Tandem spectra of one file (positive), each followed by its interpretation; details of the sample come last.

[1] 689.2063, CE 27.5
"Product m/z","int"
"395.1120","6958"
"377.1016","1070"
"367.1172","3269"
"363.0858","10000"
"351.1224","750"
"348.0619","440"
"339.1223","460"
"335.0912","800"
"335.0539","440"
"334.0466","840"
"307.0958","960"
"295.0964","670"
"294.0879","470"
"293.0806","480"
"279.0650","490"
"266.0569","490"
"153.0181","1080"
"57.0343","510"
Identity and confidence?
C33H37O16+; most likely C33H36O16 as [M+H]+. No structure assigned. Confidence 0.83.
Annotated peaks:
57.0343 C3H5O+
153.0181 C7H5O4+
279.0650 C17H11O4+
293.0806 C18H13O4+
295.0964 C18H15O4+
307.0958 C19H15O4+
335.0539 C19H11O6+
335.0912 C20H15O5+
339.1223 C20H19O5+
351.1224 C21H19O5+
363.0858 C21H15O6+
367.1172 C21H19O6+
377.1016 C22H17O6+
395.1120 C22H19O7+

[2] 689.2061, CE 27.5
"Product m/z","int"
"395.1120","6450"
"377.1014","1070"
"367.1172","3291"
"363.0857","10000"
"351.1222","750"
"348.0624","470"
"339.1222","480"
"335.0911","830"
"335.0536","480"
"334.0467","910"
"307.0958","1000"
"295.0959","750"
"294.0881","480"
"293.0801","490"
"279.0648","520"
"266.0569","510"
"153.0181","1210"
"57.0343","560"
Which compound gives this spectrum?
C33H37O16+; most likely C33H36O16 as [M+H]+. No structure assigned. Confidence 0.83.
Annotated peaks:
57.0343 C3H5O+
153.0181 C7H5O4+
279.0648 C17H11O4+
293.0801 C18H13O4+
295.0959 C18H15O4+
307.0958 C19H15O4+
335.0536 C19H11O6+
335.0911 C20H15O5+
339.1222 C20H19O5+
351.1222 C21H19O5+
363.0857 C21H15O6+
367.1172 C21H19O6+
377.1014 C22H17O6+
395.1120 C22H19O7+

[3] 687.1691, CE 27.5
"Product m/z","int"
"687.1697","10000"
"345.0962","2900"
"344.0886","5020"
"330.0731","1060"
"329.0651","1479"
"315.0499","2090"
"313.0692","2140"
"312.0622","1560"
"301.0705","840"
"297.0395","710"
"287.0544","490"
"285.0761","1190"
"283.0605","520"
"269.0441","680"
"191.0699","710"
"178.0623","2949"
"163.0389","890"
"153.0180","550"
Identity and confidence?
The ion at 344.0886 would be the monomer if this is a proton-bound dimer. Formula candidates: C28H35N2O16S+ 0.41. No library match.

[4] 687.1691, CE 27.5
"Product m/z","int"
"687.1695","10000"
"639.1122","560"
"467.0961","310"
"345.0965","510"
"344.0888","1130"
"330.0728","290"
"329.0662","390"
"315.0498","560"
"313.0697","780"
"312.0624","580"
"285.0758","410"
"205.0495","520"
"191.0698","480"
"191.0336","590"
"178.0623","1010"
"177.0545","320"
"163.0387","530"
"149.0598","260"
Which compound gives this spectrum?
The ion at 344.0888 would be the monomer if this is a proton-bound dimer. Formula candidates: C36H31O14+ 0.47; C28H35N2O16S+ 0.10. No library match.

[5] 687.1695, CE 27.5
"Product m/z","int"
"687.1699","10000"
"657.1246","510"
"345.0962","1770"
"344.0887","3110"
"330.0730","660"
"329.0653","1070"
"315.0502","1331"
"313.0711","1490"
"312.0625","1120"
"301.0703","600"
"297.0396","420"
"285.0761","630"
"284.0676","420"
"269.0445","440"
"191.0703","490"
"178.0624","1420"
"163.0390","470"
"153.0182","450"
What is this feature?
The ion at 344.0887 would be the monomer if this is a proton-bound dimer. Formula candidates: C36H31O14+ 0.62; C28H35N2O16S+ 0.09. Top candidate: [M+H]+ of C36H30O14. Under C36H31O14+: peaks explained: 657.1246 C34H25O14+, 345.0962 C18H17O7+, 329.0653 C17H13O7+, 315.0502 C16H11O7+, 313.0711 C17H13O6+, 301.0703 C16H13O6+, 297.0396 C16H9O6+, 285.0761 C16H13O5+, 269.0445 C15H9O5+, 191.0703 C11H11O3+, 163.0390 C9H7O3+, 153.0182 C7H5O4+. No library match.

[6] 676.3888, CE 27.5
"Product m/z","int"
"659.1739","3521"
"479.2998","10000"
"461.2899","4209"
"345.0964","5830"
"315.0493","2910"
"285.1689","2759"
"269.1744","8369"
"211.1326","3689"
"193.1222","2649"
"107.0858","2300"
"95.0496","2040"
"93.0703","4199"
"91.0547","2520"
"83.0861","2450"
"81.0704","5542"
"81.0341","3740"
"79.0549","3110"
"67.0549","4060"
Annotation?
C33H58NO13+; most likely C33H54O13 as [M+NH4]+. No structure assigned. Confidence 0.82.
Annotated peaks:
67.0549 C5H7+
79.0549 C6H7+
81.0341 C5H5O+
81.0704 C6H9+
83.0861 C6H11+
91.0547 C7H7+
93.0703 C7H9+
95.0496 C6H7O+
107.0858 C8H11+
193.1222 C12H17O2+
211.1326 C12H19O3+
269.1744 C15H25O4+
285.1689 C15H25O5+
315.0493 C16H11O7+
345.0964 C18H17O7+
479.2998 C27H43O7+

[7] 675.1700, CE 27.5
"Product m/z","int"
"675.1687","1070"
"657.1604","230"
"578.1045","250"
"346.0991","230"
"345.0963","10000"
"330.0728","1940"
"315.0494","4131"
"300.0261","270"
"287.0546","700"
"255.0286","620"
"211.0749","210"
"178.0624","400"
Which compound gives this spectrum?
Formula candidates: C35H31O14+ 0.87. Top candidate: [M+H]+ of C35H30O14. Under C35H31O14+: fragment formulas: 345.0963 C18H17O7+, 315.0494 C16H11O7+, 287.0546 C15H11O6+. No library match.

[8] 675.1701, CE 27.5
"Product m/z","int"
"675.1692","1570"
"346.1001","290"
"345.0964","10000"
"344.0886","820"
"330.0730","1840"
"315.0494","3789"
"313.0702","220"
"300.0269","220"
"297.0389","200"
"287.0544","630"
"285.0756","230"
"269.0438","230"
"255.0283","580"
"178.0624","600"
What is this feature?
Formula candidates: C35H31O14+ 0.88. Top candidate: [M+H]+ of C35H30O14. Under C35H31O14+: fragment formulas: 345.0964 C18H17O7+, 315.0494 C16H11O7+, 287.0544 C15H11O6+. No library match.

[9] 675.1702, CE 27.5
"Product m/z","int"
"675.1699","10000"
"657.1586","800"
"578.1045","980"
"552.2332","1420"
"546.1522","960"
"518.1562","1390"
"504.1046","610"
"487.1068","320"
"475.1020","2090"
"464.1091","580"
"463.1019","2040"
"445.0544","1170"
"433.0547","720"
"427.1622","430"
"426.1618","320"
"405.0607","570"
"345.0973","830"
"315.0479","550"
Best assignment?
Losses from the precursor: H2O to 657.1586. Formula candidates: C27H37N2O14P2+ 0.11. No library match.

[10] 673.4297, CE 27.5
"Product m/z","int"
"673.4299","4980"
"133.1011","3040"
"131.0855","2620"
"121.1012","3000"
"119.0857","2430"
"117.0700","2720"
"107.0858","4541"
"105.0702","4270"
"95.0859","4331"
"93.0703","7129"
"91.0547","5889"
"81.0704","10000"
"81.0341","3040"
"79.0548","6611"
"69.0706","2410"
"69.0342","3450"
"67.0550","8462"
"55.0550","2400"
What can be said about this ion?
Low-mass fragments fit 133.1011 C10H13+, 131.0855 C10H11+, 121.1012 C9H13+, 119.0857 C9H11+, 117.0700 C9H9+, 107.0858 C8H11+, 105.0702 C8H9+, 95.0859 C7H11+, 93.0703 C7H9+, 91.0547 C7H7+, 81.0704 C6H9+. No formula scored well. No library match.

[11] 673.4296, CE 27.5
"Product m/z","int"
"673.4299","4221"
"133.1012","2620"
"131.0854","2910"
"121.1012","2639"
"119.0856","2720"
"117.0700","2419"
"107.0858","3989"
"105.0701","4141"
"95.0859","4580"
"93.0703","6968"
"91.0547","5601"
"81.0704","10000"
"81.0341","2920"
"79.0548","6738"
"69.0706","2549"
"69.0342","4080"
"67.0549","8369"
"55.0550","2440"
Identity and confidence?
Low-mass fragments fit 133.1012 C10H13+, 131.0854 C10H11+, 121.1012 C9H13+, 119.0856 C9H11+, 117.0700 C9H9+, 107.0858 C8H11+, 105.0701 C8H9+, 95.0859 C7H11+, 93.0703 C7H9+, 91.0547 C7H7+, 81.0704 C6H9+, 81.0341 C5H5O+. No formula scored well. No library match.

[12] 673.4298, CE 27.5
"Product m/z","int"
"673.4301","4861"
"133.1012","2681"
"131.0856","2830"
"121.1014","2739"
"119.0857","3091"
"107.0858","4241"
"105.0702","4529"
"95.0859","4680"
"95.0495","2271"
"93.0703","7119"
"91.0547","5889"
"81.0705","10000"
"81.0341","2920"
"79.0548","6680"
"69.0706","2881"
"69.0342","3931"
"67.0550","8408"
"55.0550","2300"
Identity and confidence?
Low-mass fragments fit 133.1012 C10H13+, 131.0856 C10H11+, 121.1014 C9H13+, 119.0857 C9H11+, 107.0858 C8H11+, 105.0702 C8H9+, 95.0859 C7H11+, 95.0495 C6H7O+, 93.0703 C7H9+, 91.0547 C7H7+. No formula scored well. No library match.

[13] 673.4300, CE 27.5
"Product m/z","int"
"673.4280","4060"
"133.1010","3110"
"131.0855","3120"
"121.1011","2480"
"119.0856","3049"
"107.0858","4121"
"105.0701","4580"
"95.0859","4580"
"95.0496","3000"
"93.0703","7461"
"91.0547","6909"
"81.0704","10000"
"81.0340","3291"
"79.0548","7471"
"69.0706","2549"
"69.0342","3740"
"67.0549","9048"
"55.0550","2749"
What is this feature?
Low-mass fragments fit 133.1010 C10H13+, 131.0855 C10H11+, 121.1011 C9H13+, 119.0856 C9H11+, 107.0858 C8H11+, 105.0701 C8H9+, 95.0859 C7H11+, 95.0496 C6H7O+, 93.0703 C7H9+, 91.0547 C7H7+, 81.0704 C6H9+, 81.0340 C5H5O+. No formula scored well. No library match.

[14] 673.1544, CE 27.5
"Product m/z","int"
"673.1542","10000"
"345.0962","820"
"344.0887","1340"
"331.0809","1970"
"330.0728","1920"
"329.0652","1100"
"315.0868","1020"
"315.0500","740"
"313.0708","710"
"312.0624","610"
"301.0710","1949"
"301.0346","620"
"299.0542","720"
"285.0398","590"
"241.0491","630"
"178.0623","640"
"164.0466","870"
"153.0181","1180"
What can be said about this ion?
Formula candidates: C35H29O14+ 0.68. Top candidate: [M+H]+ of C35H28O14. Under C35H29O14+: assigned ions: 345.0962 C18H17O7+, 331.0809 C17H15O7+, 329.0652 C17H13O7+, 315.0868 C17H15O6+, 315.0500 C16H11O7+, 313.0708 C17H13O6+, 301.0710 C16H13O6+, 301.0346 C15H9O7+, 299.0542 C16H11O6+, 285.0398 C15H9O6+, 241.0491 C14H9O4+, 153.0181 C7H5O4+. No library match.

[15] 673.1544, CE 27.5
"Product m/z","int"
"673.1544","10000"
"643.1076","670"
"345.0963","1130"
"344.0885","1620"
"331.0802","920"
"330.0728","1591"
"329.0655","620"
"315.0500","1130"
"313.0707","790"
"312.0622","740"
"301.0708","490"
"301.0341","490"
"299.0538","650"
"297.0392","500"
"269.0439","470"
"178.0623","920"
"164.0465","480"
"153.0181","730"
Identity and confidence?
Formula candidates: C35H29O14+ 0.68. Top candidate: [M+H]+ of C35H28O14. Under C35H29O14+: fragments: 643.1076 C33H23O14+, 345.0963 C18H17O7+, 331.0802 C17H15O7+, 329.0655 C17H13O7+, 315.0500 C16H11O7+, 313.0707 C17H13O6+, 301.0708 C16H13O6+, 301.0341 C15H9O7+, 299.0538 C16H11O6+, 297.0392 C16H9O6+, 269.0439 C15H9O5+, 153.0181 C7H5O4+. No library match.

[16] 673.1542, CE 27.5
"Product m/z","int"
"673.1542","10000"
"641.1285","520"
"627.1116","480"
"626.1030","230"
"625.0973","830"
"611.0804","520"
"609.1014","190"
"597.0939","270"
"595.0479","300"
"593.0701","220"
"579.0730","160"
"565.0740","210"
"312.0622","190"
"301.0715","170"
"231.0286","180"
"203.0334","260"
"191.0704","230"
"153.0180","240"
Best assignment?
Losses from the precursor: CH4O to 641.1285, C2H6O to 627.1116. No formula scored well. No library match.

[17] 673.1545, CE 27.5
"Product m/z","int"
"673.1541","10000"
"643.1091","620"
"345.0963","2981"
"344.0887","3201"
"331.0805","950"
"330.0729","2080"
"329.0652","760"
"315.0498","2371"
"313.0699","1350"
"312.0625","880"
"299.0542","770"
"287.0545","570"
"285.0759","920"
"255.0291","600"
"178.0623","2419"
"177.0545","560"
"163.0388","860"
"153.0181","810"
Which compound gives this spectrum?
Formula candidates: C35H29O14+ 0.67. Top candidate: [M+H]+ of C35H28O14. Under C35H29O14+: peaks explained: 643.1091 C33H23O14+, 345.0963 C18H17O7+, 331.0805 C17H15O7+, 329.0652 C17H13O7+, 315.0498 C16H11O7+, 313.0699 C17H13O6+, 299.0542 C16H11O6+, 287.0545 C15H11O6+, 285.0759 C16H13O5+, 177.0545 C10H9O3+, 163.0388 C9H7O3+, 153.0181 C7H5O4+. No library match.

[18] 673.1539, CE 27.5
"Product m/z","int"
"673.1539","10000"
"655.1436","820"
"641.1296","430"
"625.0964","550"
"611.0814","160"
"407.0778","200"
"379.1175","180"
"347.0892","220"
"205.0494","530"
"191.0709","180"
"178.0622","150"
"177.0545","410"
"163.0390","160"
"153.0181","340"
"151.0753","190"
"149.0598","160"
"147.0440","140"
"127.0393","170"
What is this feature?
Losses from the precursor: H2O to 655.1436, CH4O to 641.1296. Low-mass fragments fit 127.0393 C6H7O3+. No formula scored well. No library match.

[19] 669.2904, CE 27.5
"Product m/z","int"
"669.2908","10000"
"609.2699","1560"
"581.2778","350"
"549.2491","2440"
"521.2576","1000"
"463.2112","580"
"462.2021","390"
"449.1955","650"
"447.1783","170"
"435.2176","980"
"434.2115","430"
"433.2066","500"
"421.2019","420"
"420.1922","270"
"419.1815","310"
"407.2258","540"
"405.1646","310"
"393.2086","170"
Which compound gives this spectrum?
Tentative composition C37H41N4O8+. Confidence 0.70.
Annotated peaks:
405.1646 C20H25N2O7+
419.1815 C21H27N2O7+
420.1922 C24H26N3O4+
433.2066 C21H29N4O6+
434.2115 C30H28NO2+
462.2021 C26H28N3O5+
521.2576 C34H35NO4+•
609.2699 C35H37N4O6+
669.2908 C37H41N4O8+ precursor

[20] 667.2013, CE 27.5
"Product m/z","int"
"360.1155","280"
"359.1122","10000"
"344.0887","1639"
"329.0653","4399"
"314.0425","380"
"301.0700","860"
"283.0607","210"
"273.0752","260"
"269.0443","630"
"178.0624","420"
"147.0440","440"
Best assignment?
C34H35O14+; most likely C34H34O14 as [M+H]+. No structure assigned. Confidence 0.78.
Annotated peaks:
147.0440 C9H7O2+
269.0443 C15H9O5+
301.0700 C16H13O6+
329.0653 C17H13O7+
344.0887 C18H16O7+•
359.1122 C19H19O7+

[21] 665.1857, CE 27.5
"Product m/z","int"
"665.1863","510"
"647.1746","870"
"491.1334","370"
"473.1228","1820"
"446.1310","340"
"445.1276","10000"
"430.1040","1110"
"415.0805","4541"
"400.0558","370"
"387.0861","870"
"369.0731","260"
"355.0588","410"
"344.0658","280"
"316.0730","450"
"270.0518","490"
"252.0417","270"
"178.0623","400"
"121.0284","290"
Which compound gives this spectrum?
C34H33O14+; most likely C34H32O14 as [M+H]+. No structure assigned. Confidence 0.82.
Annotated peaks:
387.0861 C23H15O6+
415.0805 C24H15O7+
430.1040 C25H18O7+•
445.1276 C26H21O7+
473.1228 C27H21O8+
647.1746 C34H31O13+
665.1863 C34H33O14+ precursor

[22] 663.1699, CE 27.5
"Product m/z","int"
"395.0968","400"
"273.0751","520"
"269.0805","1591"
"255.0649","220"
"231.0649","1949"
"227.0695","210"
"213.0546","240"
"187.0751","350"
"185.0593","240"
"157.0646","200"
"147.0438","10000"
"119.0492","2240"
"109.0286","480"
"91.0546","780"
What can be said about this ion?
C34H31O14+; most likely C34H30O14 as [M+H]+. No structure assigned. Confidence 0.79.
Annotated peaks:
91.0546 C7H7+
109.0286 C6H5O2+
119.0492 C8H7O+
147.0438 C9H7O2+
231.0649 C13H11O4+
269.0805 C16H13O4+
273.0751 C15H13O5+
395.0968 C18H19O10+

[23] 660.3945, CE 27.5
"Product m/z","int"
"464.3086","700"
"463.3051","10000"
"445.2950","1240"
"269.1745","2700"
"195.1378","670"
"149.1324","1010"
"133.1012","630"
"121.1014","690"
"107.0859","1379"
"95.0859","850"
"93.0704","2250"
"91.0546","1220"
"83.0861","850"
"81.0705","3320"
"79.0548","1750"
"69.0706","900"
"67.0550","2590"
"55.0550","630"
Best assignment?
C33H58NO12+; most likely C33H54O12 as [M+NH4]+. No structure assigned. Confidence 0.81.
Annotated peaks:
55.0550 C4H7+
67.0550 C5H7+
69.0706 C5H9+
79.0548 C6H7+
81.0705 C6H9+
83.0861 C6H11+
91.0546 C7H7+
93.0704 C7H9+
95.0859 C7H11+
107.0859 C8H11+
121.1014 C9H13+
133.1012 C10H13+
149.1324 C11H17+
195.1378 C12H19O2+
269.1745 C15H25O4+
463.3051 C27H43O6+

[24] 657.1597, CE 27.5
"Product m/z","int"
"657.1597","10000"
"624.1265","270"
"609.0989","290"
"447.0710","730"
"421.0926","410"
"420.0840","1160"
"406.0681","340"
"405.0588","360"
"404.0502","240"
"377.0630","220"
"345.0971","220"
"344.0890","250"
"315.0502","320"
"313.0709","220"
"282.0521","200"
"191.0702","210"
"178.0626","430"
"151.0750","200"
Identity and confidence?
Formula candidates: C27H33N2O15S+ 0.24. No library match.

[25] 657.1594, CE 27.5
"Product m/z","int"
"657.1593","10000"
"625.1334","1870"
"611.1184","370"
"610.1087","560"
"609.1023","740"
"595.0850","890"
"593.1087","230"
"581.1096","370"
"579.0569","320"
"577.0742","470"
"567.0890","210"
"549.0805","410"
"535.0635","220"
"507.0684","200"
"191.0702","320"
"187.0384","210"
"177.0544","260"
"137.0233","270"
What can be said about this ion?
Losses from the precursor: CH4O to 625.1334, C2H6O to 611.1184. Formula candidates: C29H30N4O12P+ 0.11. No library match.
